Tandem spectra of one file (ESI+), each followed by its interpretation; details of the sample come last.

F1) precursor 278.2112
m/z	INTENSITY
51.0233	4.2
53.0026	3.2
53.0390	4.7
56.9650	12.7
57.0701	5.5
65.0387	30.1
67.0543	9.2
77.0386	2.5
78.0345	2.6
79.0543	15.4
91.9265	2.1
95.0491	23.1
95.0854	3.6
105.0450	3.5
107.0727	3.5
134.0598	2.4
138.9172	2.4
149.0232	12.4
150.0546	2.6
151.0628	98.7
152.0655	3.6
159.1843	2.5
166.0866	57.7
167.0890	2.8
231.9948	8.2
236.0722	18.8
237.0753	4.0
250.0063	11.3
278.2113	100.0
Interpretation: [M+H]+ of C17H27NO2, probably 2-Ethylhexyl 4-(dimethylamino)benzoate, CCCCC(CC)COC(=O)c1ccc(N(C)C)cc1. Class: Benzene and substituted derivatives. Retention time: 15.0 min.
Assigned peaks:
  51.0233: C4H3+
  53.0390: C4H5+
  57.0701: C4H9+ from *CCCC
  65.0387: C5H5+
  67.0543: C5H7+
  79.0543: C6H7+ (loss of C11H21NO2)
  95.0491: C6H7O+ (loss of C11H21NO)
  151.0628: C8H9NO2+•
  166.0866: C9H12NO2+ from *OC(=O)c1ccc(N(C)C)cc1
  278.2113: C17H28NO2+ precursor
Structure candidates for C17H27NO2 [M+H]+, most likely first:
  89% 2-Ethylhexyl 4-(dimethylamino)benzoate, CCCCC(CC)COC(=O)c1ccc(N(C)C)cc1
  11% something else

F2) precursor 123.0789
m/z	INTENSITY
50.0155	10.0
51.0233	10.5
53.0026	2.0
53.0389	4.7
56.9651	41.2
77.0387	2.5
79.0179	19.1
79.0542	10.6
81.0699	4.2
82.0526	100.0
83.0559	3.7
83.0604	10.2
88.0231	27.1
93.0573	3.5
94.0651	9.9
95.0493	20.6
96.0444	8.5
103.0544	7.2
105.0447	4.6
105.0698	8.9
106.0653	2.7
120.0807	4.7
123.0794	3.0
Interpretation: Fragments with one fitting formula: 105.0698 C8H9+, 95.0493 C6H7O+, 94.0651 C6H8N+, 83.0604 C4H7N2+, 79.0542 C6H7+, 79.0179 C5H3O+, 51.0233 C4H3+. Retention time: 15.0 min.

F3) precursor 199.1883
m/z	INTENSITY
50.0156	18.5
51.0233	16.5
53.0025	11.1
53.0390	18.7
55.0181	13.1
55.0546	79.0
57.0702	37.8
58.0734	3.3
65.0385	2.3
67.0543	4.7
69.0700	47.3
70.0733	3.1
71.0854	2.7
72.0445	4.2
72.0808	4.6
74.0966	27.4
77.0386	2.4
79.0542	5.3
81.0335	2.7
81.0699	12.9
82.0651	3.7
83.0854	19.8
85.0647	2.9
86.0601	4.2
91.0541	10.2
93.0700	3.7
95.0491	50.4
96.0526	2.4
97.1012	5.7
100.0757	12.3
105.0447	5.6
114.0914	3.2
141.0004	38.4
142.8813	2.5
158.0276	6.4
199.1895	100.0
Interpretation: Ion C12H24NO+, likely [M+H]+ of C12H23NO; structure open. What was isolated is the M+1 isotope of that ion. Retention time: 15.0 min.

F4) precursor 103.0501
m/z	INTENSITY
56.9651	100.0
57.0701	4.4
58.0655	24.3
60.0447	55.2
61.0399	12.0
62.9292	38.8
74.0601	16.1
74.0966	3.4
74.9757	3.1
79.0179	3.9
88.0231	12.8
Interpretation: Ion C3H7N2O2+, likely [M+H]+ of C3H6N2O2; structure open. Some main peaks are unassigned, so the spectrum may be mixed. Retention time: 15.0 min.

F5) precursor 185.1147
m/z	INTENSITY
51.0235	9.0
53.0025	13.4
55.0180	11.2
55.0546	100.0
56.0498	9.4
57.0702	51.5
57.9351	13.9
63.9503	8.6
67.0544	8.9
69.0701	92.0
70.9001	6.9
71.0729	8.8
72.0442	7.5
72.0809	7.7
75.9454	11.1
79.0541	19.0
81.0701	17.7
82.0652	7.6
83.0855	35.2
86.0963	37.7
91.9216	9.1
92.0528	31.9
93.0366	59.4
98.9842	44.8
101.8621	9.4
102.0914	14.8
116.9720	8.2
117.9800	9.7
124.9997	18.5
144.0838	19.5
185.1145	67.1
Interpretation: Fragments with one fitting formula: 57.0702 C4H9+. Retention time: 15.1 min.

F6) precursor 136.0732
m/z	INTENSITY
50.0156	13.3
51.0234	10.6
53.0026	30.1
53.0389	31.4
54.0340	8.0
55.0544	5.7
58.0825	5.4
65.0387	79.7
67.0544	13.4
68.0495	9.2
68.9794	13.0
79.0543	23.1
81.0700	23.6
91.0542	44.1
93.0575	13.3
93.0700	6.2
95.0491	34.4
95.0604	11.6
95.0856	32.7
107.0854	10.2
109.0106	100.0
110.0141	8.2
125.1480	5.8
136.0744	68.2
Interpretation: Fragments with one fitting formula: 95.0604 C5H7N2+, 81.0700 C6H9+, 68.0495 C4H6N+, 67.0544 C5H7+, 55.0544 C4H7+, 54.0340 C3H4N+, 53.0389 C4H5+. Retention time: 15.1 min.

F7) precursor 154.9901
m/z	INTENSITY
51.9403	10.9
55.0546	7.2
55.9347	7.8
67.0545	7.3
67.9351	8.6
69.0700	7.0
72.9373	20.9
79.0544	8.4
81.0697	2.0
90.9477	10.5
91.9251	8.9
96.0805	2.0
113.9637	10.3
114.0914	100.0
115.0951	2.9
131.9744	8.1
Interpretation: Likely inorganic or metal-containing ion. Retention time: 15.1 min.

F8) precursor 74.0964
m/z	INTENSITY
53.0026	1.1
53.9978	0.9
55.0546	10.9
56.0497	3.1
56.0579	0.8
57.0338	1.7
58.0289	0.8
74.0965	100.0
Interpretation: Tentative composition C4H12N+. Retention time: 15.1 min.

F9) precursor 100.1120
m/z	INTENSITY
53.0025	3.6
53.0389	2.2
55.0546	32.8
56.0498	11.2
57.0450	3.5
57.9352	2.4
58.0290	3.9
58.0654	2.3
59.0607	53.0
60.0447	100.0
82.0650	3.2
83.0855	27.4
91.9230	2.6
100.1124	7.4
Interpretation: Ion C6H14N+, likely [M+H]+ of C6H13N; structure open. Some main peaks are unassigned, so the spectrum may be mixed. Retention time: 15.1 min.

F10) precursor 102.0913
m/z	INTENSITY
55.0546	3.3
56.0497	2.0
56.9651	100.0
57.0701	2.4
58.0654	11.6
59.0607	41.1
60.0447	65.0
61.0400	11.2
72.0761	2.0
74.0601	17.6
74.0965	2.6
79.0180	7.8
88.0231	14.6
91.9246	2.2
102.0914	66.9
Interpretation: Composition C5H12NO+; not identified further. Retention time: 15.1 min.

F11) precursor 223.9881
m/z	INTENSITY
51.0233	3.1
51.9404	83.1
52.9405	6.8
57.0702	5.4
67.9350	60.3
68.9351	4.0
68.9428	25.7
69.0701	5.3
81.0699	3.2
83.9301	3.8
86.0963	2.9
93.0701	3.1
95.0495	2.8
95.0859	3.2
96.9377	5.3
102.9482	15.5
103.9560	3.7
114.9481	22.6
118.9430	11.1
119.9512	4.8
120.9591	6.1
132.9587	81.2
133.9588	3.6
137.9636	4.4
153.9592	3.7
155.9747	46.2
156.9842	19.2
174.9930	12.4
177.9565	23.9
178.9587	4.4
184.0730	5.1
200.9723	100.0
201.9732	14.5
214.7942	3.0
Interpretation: Likely inorganic or metal-containing ion. Retention time: 15.1 min.

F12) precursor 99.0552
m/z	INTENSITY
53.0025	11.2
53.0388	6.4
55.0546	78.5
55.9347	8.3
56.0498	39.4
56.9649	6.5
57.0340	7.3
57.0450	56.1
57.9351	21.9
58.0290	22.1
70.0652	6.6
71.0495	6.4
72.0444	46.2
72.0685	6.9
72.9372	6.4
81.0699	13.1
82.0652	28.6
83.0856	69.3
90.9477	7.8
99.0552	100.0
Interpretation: Ion C4H7N2O+, likely [M+H]+ of C4H6N2O; structure open. Retention time: 15.1 min.

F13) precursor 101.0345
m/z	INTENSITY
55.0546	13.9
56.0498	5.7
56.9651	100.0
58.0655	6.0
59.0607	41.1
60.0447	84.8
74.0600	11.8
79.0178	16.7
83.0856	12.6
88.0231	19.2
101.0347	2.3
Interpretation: Tentative composition C3H5N2O2+. Some main peaks are unassigned, so the spectrum may be mixed. Retention time: 15.1 min.

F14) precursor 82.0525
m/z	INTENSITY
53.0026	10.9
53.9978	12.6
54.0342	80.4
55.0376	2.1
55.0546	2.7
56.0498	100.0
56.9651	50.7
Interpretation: Fragments with one fitting formula: 54.0342 C3H4N+. Retention time: 15.1 min.

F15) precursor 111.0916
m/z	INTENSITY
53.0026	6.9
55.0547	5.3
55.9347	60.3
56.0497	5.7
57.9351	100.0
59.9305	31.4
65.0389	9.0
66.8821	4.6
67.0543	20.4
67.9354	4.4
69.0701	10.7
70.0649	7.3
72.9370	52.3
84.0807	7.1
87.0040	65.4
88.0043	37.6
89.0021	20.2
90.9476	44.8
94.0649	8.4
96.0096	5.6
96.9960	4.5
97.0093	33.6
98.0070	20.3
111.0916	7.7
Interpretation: Likely inorganic or metal-containing ion. A better scan would help confirm this. Retention time: 15.1 min.

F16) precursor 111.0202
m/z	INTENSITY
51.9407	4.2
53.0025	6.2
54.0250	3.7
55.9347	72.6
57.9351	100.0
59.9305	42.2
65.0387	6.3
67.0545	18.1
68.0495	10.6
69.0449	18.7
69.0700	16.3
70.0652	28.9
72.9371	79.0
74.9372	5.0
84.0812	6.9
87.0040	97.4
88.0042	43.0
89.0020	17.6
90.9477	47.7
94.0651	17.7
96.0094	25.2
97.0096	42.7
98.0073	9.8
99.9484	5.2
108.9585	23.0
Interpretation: Likely inorganic or metal-containing ion. Retention time: 15.2 min.

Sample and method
Organism: Homo sapiens
Acquired on: Q Exactive
Sample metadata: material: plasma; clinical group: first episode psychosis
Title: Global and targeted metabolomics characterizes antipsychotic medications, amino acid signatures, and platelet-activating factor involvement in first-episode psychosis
